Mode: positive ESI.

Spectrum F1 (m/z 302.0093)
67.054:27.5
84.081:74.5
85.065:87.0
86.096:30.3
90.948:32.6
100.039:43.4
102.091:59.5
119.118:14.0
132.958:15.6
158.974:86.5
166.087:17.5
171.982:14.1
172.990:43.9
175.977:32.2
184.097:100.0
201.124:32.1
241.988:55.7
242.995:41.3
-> Mass differences fit C2H4O2 to 241.988. Low-mass fragments fit 100.039 C4H6NO2+, 86.096 C5H12N+, 85.065 C5H9O+, 84.081 C5H10N+, 67.054 C5H7+. Retention 2.0 min.

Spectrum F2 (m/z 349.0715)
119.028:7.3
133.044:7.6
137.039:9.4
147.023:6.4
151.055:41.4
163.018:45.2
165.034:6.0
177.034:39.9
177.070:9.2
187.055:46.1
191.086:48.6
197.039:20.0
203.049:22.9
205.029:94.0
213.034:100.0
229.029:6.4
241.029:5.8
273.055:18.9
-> Tentative composition C20H13O6+. Retention 2.1 min.
Chance of each structure for C20H12O6 [M+H]+: Justicidin e, O=C1OCc2c1cc1cc3c(cc1c2-c1ccc2c(c1)OCO2)OCO3, p=24%; Taiwanin C, O=C1OCc2cc3cc4c(cc3c(-c3ccc5c(c3)OCO5)c21)OCO4, p=7%; Helioxanthin, O=C1OCc2c1cc1ccc3c(c1c2-c1ccc2c(c1)OCO2)OCO3, p=3%; not listed, p=66%
Peaks: 151.055 C12H7+; 177.070 C14H9+

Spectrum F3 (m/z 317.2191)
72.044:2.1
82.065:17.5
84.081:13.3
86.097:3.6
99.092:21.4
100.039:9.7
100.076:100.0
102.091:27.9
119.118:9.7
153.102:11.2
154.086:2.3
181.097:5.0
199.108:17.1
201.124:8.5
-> Likely formula C14H28N4O4 ([M+H]+, ion C14H29N4O4+). Retention 2.1 min.
Chance of each structure for C14H28N4O4 [M+H]+: NCCCCCN(O)C(=O)CCC(=O)NCCCCC=NO (in silico), p=22%; not listed, p=78%
Peaks: 82.065 C5H8N+; 84.081 C5H10N+; 99.092 C5H11N2+; 100.039 C4H6NO2+; 100.076 C5H10NO+; 102.091 C5H12NO+; 119.118 C5H15N2O+; 153.102 C8H13N2O+; 199.108 C9H15N2O3+; 201.124 C9H17N2O3+

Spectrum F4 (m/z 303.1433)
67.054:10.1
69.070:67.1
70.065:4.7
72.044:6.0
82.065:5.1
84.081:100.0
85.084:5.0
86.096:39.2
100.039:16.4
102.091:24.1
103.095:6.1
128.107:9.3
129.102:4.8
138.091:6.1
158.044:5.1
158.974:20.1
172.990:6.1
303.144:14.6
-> Low-mass fragments fit 138.091 C8H12NO+, 128.107 C7H14NO+, 102.091 C5H12NO+, 100.039 C4H6NO2+, 86.096 C5H12N+, 84.081 C5H10N+, 82.065 C5H8N+, 72.044 C3H6NO+, 69.070 C5H9+, 67.054 C5H7+. Retention 2.1 min.

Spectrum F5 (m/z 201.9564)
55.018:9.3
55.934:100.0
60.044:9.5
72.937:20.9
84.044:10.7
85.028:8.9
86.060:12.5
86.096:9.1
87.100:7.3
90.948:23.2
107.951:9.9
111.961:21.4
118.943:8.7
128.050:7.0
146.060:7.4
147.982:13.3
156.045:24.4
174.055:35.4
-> No confident match or formula. Retention 2.1 min.

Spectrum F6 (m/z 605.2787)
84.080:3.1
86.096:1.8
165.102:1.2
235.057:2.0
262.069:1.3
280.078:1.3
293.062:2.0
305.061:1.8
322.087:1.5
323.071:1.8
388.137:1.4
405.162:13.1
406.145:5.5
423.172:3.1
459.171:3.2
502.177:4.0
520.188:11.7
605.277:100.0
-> [M+H]+ of C24H40N6O12; a weak lead is CC(O)C(=O)NC(C)C(=O)NC(CCC(=O)NC(CCCC(N)C(=O)O)C(=O)NC(C)C(=O)NC(C)C(=O)O)C(=O)O or something close to it. Class: Carboxylic acids and derivatives. A better scan would help confirm this. Retention 2.1 min.
Chance of each structure for C24H40N6O12 [M+H]+: CC(O)C(=O)NC(C)C(=O)NC(CCC(=O)NC(CCCC(N)C(=O)O)C(=O)NC(C)C(=O)NC(C)C(=O)O)C(=O)O, p=36%; not listed, p=64%
Peaks: 84.080 C5H10N+; 86.096 C5H12N+; 165.102 C9H13N2O+; 280.078 C8H14N3O8+; 305.061 C10H13N2O9+; 388.137 C17H24O10+•; 405.162 C15H25N4O9+; 406.145 C15H24N3O10+; 423.172 C15H27N4O10+; 459.171 C18H27N4O10+; 502.177 C19H28N5O11+; 520.188 C19H30N5O12+ (loss of C5H11N); 605.277 C24H41N6O12+ precursor

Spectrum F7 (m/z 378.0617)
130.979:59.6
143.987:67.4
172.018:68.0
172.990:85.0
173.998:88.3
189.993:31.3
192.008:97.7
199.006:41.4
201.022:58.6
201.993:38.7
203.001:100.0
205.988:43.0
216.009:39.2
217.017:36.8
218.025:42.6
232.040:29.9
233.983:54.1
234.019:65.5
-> Mass differences fit C6H10O5 to 216.009. Candidate ion formulas, none certain: C12H16N3O9S+ 0.12. Retention 2.1 min.

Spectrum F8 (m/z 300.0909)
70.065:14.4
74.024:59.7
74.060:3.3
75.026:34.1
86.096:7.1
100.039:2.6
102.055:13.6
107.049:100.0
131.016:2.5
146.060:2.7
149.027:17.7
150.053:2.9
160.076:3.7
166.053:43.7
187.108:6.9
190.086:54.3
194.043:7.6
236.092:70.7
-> Likely formula C13H17NO5S ([M+H]+, ion C13H18NO5S+). Retention 2.1 min.
Chance of each structure for C13H17NO5S [M+H]+: CS(=O)CCC(NC(=O)Cc1ccc(O)cc1)C(=O)O (in silico), p=21%; not listed, p=79%
Peaks: 70.065 C4H8N+; 74.024 C2H4NO2+; 75.026 C3H7S+; 86.096 C5H12N+; 102.055 C4H8NO2+; 107.049 C7H7O+; 149.027 C5H9O3S+; 166.053 C5H12NO3S+; 190.086 C11H12NO2+; 236.092 C12H14NO4+ (loss of CH4OS)

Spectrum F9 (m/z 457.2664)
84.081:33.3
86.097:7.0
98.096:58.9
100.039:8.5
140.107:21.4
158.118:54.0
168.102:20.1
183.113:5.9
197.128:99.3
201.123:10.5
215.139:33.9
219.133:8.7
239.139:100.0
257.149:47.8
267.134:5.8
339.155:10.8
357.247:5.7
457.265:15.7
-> [M+H]+ of C21H36N4O7; a weak lead is O=C1CCC(=O)NCCCCCCN(O)C(=O)CCC(=O)NCCCCCN(O)C(=O)C1 or something close to it. Retention 2.1 min.
Chance of each structure for C21H36N4O7 [M+H]+: O=C1CCC(=O)NCCCCCCN(O)C(=O)CCC(=O)NCCCCCN(O)C(=O)C1, p=22%; O=C1CCC(=O)NCCCCCN(O)C(=O)CCC(=O)NCCCCCN(O)C(=O)CC1 (in silico), p=8%; O=C1CCOC(=O)CCC(=O)NCCCCCN(O)C(=O)CCC(=O)NCCCCCN1 (in silico), p=3%; not listed, p=67%
Peaks: 84.081 C5H10N+; 86.097 C5H12N+; 98.096 C6H12N+; 100.039 C4H6NO2+; 140.107 C8H14NO+; 158.118 C8H16NO2+; 168.102 C9H14NO2+; 183.113 C9H15N2O2+; 197.128 C10H17N2O2+; 201.123 C9H17N2O3+; 215.139 C10H19N2O3+; 219.133 C9H19N2O4+; 239.139 C12H19N2O3+; 257.149 C12H21N2O4+; 267.134 C13H19N2O4+; 339.155 C16H23N2O6+; 457.265 C21H37N4O7+ precursor

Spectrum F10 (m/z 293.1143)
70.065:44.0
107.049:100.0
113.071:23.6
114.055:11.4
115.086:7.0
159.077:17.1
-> Tentative composition C14H17N2O5+. Retention 2.2 min.
Peaks: 70.065 C4H8N+; 107.049 C7H7O+; 113.071 C5H9N2O+; 114.055 C5H8NO2+; 115.086 C5H11N2O+; 159.077 C6H11N2O3+

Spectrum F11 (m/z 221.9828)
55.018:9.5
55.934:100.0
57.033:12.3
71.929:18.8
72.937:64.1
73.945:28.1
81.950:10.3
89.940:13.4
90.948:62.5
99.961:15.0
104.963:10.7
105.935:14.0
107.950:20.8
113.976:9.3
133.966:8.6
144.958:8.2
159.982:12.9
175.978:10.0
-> Likely inorganic or metal-containing ion. Retention 2.2 min.

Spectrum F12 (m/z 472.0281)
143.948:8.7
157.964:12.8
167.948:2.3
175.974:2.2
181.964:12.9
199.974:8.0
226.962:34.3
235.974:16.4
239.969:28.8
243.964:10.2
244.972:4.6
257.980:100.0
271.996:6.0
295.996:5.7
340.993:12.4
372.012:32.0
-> Likely inorganic or metal-containing ion. Retention 2.2 min.

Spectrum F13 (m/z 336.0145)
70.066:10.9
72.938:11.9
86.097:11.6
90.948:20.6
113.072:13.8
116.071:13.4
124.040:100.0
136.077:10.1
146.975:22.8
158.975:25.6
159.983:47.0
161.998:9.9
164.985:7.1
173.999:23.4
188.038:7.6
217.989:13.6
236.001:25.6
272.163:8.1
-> Low-mass fragments fit 113.072 C5H9N2O+, 86.097 C5H12N+, 70.066 C4H8N+. Retention 2.2 min.

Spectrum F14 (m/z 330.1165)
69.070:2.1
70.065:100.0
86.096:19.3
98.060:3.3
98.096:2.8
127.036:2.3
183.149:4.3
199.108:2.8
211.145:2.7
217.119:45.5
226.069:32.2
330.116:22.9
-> Low-mass fragments fit 86.096 C5H12N+, 70.065 C4H8N+. Retention 2.2 min.

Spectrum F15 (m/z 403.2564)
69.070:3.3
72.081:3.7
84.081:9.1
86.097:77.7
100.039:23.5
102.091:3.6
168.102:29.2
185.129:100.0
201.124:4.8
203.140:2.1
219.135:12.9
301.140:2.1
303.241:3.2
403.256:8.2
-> Likely formula C18H34N4O6 ([M+H]+, ion C18H35N4O6+). Class: Fatty Acyls. Retention 2.2 min.
Chance of each structure for C18H34N4O6 [M+H]+: NCCCCCNC(=O)CCC(=O)N(O)CCCCCNC(=O)CCC(=O)O (in silico), p=13%; NCCCCCN(O)C(=O)CCC(=O)NCCCCCN(O)C(=O)CCC=O, p=6%; not listed, p=81%
Peaks: 84.081 C5H10N+; 86.097 C5H12N+; 100.039 C4H6NO2+; 168.102 C9H14NO2+; 185.129 C9H17N2O2+; 201.124 C9H17N2O3+; 219.135 C9H19N2O4+; 403.256 C18H35N4O6+ precursor

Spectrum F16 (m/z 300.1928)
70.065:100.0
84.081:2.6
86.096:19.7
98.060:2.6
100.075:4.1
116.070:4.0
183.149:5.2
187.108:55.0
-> Likely formula C14H25N3O4 ([M+H]+, ion C14H26N3O4+). Class: Carboxylic acids and derivatives. Retention 2.2 min.
Chance of each structure for C14H25N3O4 [M+H]+: Ile-Pro-Ala, CCC(C)C(N)C(=O)N1CCCC1C(=O)NC(C)C(=O)O, p=16%; Leu-Pro-Ala, CC(C)CC(N)C(=O)N1CCCC1C(=O)NC(C)C(=O)O, p=11%; not listed, p=73%
Peaks: 70.065 C4H8N+; 86.096 C5H12N+; 100.075 C5H10NO+; 116.070 C5H10NO2+; 183.149 C10H19N2O+; 187.108 C8H15N2O3+

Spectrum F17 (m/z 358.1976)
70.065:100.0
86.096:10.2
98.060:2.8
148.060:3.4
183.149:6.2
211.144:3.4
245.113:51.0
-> [M+H]+ of C16H27N3O6; a weak lead is Ile-Pro-Glu, CCC(C)C(N)C(=O)N1CCCC1C(=O)NC(CCC(=O)O)C(=O)O or something close to it. Retention 2.2 min.
Chance of each structure for C16H27N3O6 [M+H]+: Ile-Pro-Glu, CCC(C)C(N)C(=O)N1CCCC1C(=O)NC(CCC(=O)O)C(=O)O, p=13%; Leu-Pro-Glu, CC(C)CC(N)C(=O)N1CCCC1C(=O)NC(CCC(=O)O)C(=O)O, p=10%; not listed, p=77%
Peaks: 70.065 C4H8N+; 86.096 C5H12N+; 183.149 C10H19N2O+; 245.113 C10H17N2O5+

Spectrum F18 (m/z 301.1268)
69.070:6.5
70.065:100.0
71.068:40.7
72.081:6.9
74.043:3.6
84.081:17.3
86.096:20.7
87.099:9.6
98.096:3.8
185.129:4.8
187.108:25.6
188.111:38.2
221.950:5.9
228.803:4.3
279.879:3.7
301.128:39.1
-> Low-mass fragments fit 86.096 C5H12N+, 84.081 C5H10N+, 72.081 C4H10N+, 70.065 C4H8N+, 69.070 C5H9+. Retention 2.2 min.

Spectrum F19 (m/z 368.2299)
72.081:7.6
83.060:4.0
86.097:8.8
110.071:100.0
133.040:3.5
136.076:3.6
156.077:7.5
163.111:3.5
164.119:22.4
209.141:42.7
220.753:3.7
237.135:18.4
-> Likely formula C17H29N5O4 ([M+H]+, ion C17H30N5O4+). Retention 2.2 min.
Chance of each structure for C17H29N5O4 [M+H]+: CCC(C)C(NC(=O)C(NC(=O)C(N)Cc1cnc[nH]1)C(C)C)C(=O)O, p=17%; CC(C)CC(NC(=O)C(NC(=O)C(N)Cc1cnc[nH]1)C(C)C)C(=O)O, p=6%; not listed, p=77%
Peaks: 72.081 C4H10N+; 83.060 C4H7N2+; 86.097 C5H12N+; 110.071 C5H8N3+; 156.077 C6H10N3O2+; 164.119 C9H14N3+; 209.141 C10H17N4O+; 237.135 C11H17N4O2+

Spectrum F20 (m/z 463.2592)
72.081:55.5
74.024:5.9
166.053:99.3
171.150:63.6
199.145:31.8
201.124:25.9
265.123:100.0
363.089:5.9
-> Low-mass fragments fit 171.150 C9H19N2O+, 74.024 C2H4NO2+, 72.081 C4H10N+. Candidate ion formulas, none certain: C20H39N4O6S+ 0.20. Retention 2.2 min.

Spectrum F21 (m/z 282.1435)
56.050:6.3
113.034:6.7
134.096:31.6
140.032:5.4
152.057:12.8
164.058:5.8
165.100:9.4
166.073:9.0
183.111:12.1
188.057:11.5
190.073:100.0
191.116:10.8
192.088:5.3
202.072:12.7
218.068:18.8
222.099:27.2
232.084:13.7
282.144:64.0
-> The ion is C11H21N3NaO4+. This ion alone may not settle the call. Retention 2.3 min.

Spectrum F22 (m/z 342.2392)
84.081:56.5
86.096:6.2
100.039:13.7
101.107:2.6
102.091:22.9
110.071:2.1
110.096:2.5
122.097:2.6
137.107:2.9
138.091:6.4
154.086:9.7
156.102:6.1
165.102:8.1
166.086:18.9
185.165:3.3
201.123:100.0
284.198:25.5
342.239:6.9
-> Likely formula C17H31N3O4 ([M+H]+, ion C17H32N3O4+). Retention 2.3 min.
Peaks: 84.081 C5H10N+; 86.096 C5H12N+; 100.039 C4H6NO2+; 102.091 C5H12NO+; 138.091 C8H12NO+; 154.086 C8H12NO2+; 156.102 C8H14NO2+; 165.102 C9H13N2O+; 166.086 C9H12NO2+; 201.123 C9H17N2O3+; 284.198 C14H26N3O3+ (loss of C3H6O); 342.239 C17H32N3O4+ precursor

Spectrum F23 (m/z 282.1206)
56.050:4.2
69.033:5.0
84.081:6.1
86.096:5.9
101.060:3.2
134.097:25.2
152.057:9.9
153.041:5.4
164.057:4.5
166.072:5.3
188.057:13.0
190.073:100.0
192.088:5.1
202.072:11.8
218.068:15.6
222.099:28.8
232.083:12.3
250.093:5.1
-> Likely formula C11H15N5O4 ([M+H]+, ion C11H16N5O4+). Retention 2.3 min.
Peaks: 56.050 C3H6N+; 69.033 C4H5O+; 84.081 C5H10N+; 86.096 C5H12N+; 134.097 C9H12N+; 152.057 C5H6N5O+; 153.041 C5H5N4O2+; 164.057 C6H6N5O+; 166.072 C6H8N5O+; 188.057 C8H6N5O+ (loss of C3H10O3); 190.073 C8H8N5O+ (loss of C3H8O3); 192.088 C8H10N5O+ (loss of C3H6O3); 202.072 C9H8N5O+ (loss of C2H8O3); 218.068 C9H8N5O2+ (loss of C2H8O2); 222.099 C9H12N5O2+ (loss of C2H4O2); 232.083 C10H10N5O2+ (loss of CH6O2); 250.093 C10H12N5O3+ (loss of CH4O)

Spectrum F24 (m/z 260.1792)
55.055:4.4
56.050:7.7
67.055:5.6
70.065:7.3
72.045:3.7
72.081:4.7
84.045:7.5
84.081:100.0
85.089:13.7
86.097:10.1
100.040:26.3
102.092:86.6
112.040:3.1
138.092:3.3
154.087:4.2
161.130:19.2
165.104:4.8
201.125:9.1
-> Low-mass fragments fit 102.092 C5H12NO+, 86.097 C5H12N+, 84.081 C5H10N+, 84.045 C4H6NO+, 70.065 C4H8N+, 67.055 C5H7+, 56.050 C3H6N+. Candidate ion formulas, none certain: C12H26N3OS+ 0.29. Retention 2.3 min.

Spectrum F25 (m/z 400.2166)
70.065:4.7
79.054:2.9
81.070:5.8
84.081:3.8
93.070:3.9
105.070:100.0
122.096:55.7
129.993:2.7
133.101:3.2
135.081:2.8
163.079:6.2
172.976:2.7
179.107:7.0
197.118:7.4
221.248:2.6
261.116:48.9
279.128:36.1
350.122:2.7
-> Low-mass fragments fit 122.096 C8H12N+, 105.070 C8H9+, 81.070 C6H9+. Retention 2.3 min.

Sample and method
Organism or sample type: Streptomyces coelicolor
Instrument: Orbitrap ID-X
This injection: extract: butanol; method: Orbitrap ID-X LC-MS/MS
Project: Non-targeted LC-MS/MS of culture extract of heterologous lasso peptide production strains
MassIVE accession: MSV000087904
